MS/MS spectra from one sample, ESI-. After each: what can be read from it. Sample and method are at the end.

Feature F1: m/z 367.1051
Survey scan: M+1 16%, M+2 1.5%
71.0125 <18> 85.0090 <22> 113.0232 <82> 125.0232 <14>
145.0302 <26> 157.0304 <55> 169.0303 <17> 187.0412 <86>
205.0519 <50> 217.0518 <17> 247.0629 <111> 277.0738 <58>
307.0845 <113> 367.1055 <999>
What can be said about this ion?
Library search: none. No confident formula. Mass differences fit C2H4O2 to 307.0845, C6H10O5 to 205.0519, C6H12O6 to 187.0412. Elutes at 0.4 min. CE 30.

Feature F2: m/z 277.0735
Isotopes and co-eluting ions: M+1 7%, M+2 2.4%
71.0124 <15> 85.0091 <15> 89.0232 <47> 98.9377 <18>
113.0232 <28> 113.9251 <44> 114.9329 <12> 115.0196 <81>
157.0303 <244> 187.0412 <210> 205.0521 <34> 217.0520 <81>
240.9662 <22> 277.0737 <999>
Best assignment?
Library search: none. No confident formula. Mass differences fit C2H4O2 to 217.0520, C6H10O5 to 115.0196. Elutes at 0.4 min. CE 30.

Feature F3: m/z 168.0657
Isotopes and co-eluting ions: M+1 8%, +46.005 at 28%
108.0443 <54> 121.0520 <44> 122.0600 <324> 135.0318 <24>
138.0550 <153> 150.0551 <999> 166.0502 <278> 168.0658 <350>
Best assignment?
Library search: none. No confident formula. Mass differences fit H2O to 150.0551, CH2O to 138.0550, CH2O2 to 122.0600. Elutes at 0.4 min. CE 30.

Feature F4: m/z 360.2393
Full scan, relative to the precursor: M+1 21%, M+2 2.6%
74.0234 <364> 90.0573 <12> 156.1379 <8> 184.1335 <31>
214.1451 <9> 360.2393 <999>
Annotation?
Ion C18H34NO6-, likely [M-H]- of C18H35NO6; structure open. Elutes at 0.4 min. CE 30.

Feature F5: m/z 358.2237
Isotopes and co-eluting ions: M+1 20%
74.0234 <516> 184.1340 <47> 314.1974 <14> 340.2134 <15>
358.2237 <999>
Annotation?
Ion C18H32NO6-, likely [M-H]- of C18H33NO6; structure open. Elutes at 0.4 min. CE 30.

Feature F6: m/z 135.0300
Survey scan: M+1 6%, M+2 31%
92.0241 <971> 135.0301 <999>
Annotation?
Tentative composition C4H7O5-. A better scan would help confirm this. Elutes at 0.4 min. CE 30.

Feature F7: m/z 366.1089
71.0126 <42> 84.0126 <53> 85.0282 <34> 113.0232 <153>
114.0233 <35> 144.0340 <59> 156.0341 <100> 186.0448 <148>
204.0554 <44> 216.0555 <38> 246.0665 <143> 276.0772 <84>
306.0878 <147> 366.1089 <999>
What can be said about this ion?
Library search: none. No confident formula. Mass differences fit C2H4O2 to 306.0878, C6H10O5 to 204.0554, C6H12O6 to 186.0448. Elutes at 0.4 min. CE 30.

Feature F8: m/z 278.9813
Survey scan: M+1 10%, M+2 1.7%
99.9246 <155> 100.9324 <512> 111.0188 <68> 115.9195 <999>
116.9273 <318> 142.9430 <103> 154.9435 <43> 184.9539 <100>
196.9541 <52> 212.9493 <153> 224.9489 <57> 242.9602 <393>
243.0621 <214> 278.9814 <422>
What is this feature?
Reads as inorganic or metal-containing ion. Elutes at 0.4 min. CE 30.

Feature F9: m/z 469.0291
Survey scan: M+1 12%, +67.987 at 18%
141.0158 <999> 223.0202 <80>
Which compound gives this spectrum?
Likely salt cluster ion: C12H18O12Na5-. Elutes at 0.4 min. CE 30.

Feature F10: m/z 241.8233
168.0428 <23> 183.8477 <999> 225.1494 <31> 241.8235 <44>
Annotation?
Reads as inorganic or metal-containing ion. Elutes at 0.4 min. CE 30.

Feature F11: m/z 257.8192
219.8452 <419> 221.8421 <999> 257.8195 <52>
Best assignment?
Reads as inorganic or metal-containing ion. A better scan would help confirm this. Elutes at 0.1 min. CE 30.

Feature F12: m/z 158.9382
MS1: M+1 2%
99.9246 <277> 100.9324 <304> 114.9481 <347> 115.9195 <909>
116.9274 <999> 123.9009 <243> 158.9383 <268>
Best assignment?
Reads as inorganic or metal-containing ion. Elutes at 0.1 min. CE 30.

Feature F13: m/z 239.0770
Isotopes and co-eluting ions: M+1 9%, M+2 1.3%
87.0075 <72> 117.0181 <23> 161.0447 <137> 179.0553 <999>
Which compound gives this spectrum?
[M+CH3COO]- of C6H12O6; probably myo-Inositol, OC1C(O)C(O)C(O)C(O)C1O or a near isomer. Class: Organooxygen compounds. Elutes at 0.4 min. CE 30.
Peak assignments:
179.0553 C6H11O6- (C2H4O2 lost)
161.0447 C6H9O5- (C2H6O3 lost)
Chance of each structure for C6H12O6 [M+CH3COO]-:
myo-Inositol, OC1C(O)C(O)C(O)C(O)C1O 0.72
cyclohexane-1,1,2,3,4,5-hexol, OC1CC(O)(O)C(O)C(O)C1O 0.05
cyclohexane-1,1,2,3,4,6-hexol, OC1CC(O)C(O)(O)C(O)C1O 0.03
other 0.20

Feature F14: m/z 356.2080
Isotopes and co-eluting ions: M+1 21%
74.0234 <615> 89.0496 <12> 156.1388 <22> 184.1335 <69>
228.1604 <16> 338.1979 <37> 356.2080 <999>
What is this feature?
Ion C18H30NO6-, likely [M-H]- of C18H31NO6; structure open. Elutes at 0.4 min. CE 30.

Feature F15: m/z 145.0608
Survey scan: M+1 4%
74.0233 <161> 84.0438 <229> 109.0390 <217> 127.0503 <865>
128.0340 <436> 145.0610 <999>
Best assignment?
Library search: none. No confident formula. Mass differences fit NH3 to 128.0340, H2O to 127.0503, 2 H2O to 109.0390. Elutes at 0.4 min. CE 30.

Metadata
Source: Homo sapiens
MS platform: Thermo Q Exactive HF hybrid Orbitrap
Treatment: fatty acid supplementation
Time: 6 days
Material: iPSC-derived cardiomyocytes
Mass range: lowmz
Method: reversed phase C18, negative mode
Genotype: HADHA mutant
Project: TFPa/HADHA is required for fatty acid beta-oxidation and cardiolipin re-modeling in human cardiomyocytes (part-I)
